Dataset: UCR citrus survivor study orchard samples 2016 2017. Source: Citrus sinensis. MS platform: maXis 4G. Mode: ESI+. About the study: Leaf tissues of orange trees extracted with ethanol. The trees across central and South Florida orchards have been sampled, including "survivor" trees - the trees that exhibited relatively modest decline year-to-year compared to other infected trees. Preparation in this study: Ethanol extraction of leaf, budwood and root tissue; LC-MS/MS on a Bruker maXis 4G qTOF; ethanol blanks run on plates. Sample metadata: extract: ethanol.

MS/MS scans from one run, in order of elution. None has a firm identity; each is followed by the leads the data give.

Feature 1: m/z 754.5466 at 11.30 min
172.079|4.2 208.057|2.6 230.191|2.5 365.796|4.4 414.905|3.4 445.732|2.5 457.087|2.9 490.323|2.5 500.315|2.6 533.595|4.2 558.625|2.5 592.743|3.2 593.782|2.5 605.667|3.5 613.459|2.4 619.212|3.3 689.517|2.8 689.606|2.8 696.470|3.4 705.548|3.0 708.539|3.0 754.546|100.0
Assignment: The ion is C40H77NNaO10+. Another ion of the same compound would help confirm this.

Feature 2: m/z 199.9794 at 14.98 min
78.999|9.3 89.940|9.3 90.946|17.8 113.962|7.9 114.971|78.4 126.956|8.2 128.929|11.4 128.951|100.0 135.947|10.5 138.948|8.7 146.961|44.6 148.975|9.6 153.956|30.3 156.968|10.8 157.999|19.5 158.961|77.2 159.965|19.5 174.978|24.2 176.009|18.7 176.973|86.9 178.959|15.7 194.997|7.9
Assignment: Reads as inorganic or metal-containing ion. This scan alone may not settle the call.

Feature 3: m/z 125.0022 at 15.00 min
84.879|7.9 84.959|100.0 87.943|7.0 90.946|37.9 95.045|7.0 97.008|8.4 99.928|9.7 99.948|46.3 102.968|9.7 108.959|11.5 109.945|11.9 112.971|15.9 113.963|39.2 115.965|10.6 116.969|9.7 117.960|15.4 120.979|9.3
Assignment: Reads as inorganic or metal-containing ion.
